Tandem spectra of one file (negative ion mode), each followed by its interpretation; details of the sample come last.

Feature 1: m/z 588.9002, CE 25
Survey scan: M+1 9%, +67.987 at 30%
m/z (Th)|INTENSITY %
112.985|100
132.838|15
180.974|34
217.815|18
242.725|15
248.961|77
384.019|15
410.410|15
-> Reads as inorganic or metal-containing ion. Confidence 0.80. tR 1127 s.

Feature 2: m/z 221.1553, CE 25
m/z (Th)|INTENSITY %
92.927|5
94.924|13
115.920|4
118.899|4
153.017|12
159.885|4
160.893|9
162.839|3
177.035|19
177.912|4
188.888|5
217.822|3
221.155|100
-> Tentative composition C14H21O2-. The spectrum may be mixed. tR 1126 s.

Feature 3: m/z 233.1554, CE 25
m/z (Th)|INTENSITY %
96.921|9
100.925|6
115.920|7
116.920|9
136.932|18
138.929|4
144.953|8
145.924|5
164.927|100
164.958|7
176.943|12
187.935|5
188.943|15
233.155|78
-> Reads as inorganic or metal-containing ion. Confidence 0.80. The spectrum may be mixed. tR 1128 s.

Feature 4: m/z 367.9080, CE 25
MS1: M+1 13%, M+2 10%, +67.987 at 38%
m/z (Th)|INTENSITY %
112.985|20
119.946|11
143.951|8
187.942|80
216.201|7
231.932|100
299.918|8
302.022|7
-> Reads as inorganic or metal-containing ion. Confidence 0.80. tR 1126 s.

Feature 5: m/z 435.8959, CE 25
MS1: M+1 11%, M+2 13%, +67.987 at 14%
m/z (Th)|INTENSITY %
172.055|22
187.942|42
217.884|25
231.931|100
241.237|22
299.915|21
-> Reads as inorganic or metal-containing ion. Confidence 0.80. tR 1128 s.

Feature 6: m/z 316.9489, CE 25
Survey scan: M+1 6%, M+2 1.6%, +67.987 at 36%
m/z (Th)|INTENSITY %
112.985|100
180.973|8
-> Likely salt cluster ion: C5HO6F6Na2-. Confidence 0.95. tR 1120 s.

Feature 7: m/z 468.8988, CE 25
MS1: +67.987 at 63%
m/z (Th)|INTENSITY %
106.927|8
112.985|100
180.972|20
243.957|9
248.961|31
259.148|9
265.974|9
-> Likely salt cluster ion: C7H3O10F6Na3K-. Confidence 0.67. tR 1127 s.

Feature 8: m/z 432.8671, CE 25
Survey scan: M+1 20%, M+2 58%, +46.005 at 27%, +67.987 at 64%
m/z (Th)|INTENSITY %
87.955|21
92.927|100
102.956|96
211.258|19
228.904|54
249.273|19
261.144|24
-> Reads as inorganic or metal-containing ion. Confidence 0.80. tR 1128 s.

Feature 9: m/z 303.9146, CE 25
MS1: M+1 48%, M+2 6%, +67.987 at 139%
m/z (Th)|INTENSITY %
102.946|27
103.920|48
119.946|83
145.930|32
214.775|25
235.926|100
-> Reads as inorganic or metal-containing ion. Confidence 0.80. tR 1127 s.

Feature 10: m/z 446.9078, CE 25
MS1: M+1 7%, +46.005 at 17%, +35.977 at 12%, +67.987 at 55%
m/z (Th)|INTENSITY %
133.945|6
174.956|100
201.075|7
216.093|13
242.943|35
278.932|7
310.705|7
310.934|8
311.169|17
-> Reads as inorganic or metal-containing ion. Confidence 0.80. tR 1127 s.

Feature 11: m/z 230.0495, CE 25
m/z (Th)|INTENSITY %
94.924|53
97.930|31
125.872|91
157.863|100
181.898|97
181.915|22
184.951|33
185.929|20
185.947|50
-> Reads as inorganic or metal-containing ion. Confidence 0.80. The spectrum may be mixed. tR 1122 s.

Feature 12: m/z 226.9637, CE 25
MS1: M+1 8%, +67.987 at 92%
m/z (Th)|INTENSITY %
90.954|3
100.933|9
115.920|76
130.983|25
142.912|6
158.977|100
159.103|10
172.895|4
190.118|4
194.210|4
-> Reads as inorganic or metal-containing ion. Confidence 0.80. tR 1129 s.

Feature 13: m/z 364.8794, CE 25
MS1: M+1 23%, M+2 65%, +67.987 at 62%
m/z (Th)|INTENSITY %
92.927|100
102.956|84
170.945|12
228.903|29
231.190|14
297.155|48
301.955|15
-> Reads as inorganic or metal-containing ion. This scan alone may not settle the call. Confidence 0.78. tR 1127 s.

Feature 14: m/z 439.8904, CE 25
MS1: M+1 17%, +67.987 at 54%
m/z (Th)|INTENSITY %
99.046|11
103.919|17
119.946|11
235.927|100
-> Reads as inorganic or metal-containing ion. Confidence 0.65. tR 1141 s.

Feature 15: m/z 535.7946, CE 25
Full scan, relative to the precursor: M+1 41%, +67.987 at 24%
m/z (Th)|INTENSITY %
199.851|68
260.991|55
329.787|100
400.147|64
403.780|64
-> Reads as inorganic or metal-containing ion. Confidence 0.65. tR 1132 s.

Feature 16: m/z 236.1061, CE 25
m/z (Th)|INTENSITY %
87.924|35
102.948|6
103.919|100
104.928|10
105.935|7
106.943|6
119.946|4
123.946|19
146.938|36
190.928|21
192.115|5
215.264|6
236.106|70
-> Reads as inorganic or metal-containing ion. Confidence 0.80. The spectrum may be mixed. tR 1127 s.

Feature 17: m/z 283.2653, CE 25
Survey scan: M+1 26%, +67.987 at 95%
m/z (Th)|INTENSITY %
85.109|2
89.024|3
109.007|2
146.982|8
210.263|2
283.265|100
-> Tentative composition C18H35O2-. tR 1131 s.

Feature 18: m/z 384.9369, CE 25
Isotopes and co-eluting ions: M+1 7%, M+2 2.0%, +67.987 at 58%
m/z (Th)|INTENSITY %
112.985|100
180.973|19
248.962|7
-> Likely salt cluster ion: C6O6F9Na2-. Confidence 0.96. tR 1126 s.

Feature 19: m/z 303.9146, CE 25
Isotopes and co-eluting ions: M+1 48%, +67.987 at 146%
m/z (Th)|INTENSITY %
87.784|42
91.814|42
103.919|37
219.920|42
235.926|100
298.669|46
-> Reads as inorganic or metal-containing ion. This scan alone may not settle the call. Confidence 0.78. tR 1121 s.

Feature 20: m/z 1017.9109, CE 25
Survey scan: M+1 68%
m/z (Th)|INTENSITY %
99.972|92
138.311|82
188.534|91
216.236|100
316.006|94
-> Tentative composition C64H121O8-. This scan alone may not settle the call. Some main peaks are unassigned, so the spectrum may be mixed. tR 1121 s.

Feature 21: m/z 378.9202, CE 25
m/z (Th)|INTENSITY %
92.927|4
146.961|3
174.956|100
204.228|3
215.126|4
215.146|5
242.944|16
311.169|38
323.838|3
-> Reads as inorganic or metal-containing ion. Confidence 0.80. The spectrum may be mixed. tR 1143 s.

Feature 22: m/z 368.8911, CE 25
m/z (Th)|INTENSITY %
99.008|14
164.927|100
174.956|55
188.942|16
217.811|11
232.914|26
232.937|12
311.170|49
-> Reads as inorganic or metal-containing ion. Confidence 0.80. The spectrum may be mixed. tR 1123 s.

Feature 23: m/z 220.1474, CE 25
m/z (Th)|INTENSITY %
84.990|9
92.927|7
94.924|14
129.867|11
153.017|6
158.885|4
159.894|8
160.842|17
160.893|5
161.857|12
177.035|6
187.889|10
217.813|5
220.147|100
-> Reads as inorganic or metal-containing ion. Confidence 0.80. The spectrum may be mixed. tR 1142 s.

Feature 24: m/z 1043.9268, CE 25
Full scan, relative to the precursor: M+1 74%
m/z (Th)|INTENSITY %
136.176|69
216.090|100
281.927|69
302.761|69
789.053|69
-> Tentative composition C66H123O8-. This scan alone may not settle the call. Some main peaks are unassigned, so the spectrum may be mixed. tR 1120 s.

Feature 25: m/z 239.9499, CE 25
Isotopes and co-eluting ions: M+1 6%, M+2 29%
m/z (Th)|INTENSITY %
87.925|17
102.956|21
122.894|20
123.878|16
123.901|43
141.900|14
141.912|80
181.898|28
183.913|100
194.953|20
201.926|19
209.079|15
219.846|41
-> Reads as inorganic or metal-containing ion. Confidence 0.80. tR 1122 s.

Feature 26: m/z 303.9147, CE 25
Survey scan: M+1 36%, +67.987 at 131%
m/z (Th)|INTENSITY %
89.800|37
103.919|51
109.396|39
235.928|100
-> Reads as inorganic or metal-containing ion. This scan alone may not settle the call. Confidence 0.78. tR 1135 s.

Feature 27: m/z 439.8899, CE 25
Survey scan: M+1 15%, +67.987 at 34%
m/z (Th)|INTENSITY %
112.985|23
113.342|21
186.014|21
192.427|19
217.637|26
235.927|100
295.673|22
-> Reads as inorganic or metal-containing ion. This scan alone may not settle the call. Confidence 0.78. tR 1133 s.

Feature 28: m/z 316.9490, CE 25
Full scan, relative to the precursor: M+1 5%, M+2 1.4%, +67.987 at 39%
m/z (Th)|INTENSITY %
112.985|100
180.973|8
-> Likely salt cluster ion: C5HO6F6Na2-. Confidence 0.95. tR 1133 s.

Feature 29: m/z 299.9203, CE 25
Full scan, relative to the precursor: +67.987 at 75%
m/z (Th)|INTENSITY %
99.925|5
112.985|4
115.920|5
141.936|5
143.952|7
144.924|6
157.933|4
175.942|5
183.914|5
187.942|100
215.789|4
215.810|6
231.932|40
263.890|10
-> Reads as inorganic or metal-containing ion. Confidence 0.80. tR 1137 s.

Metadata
Species: Homo sapiens
Instrument: ABI Sciex 6600 TripleTOF
Preparation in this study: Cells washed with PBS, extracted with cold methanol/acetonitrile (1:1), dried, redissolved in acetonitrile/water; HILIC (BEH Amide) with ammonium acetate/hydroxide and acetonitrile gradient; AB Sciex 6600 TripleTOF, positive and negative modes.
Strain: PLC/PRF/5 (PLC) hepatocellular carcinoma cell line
Material: Cultured cells
Genotype: wild type
Run details: chromatography: HILIC; ACQUITY UPLC BEH Amide (100 x 2.1mm,1.7um)
Data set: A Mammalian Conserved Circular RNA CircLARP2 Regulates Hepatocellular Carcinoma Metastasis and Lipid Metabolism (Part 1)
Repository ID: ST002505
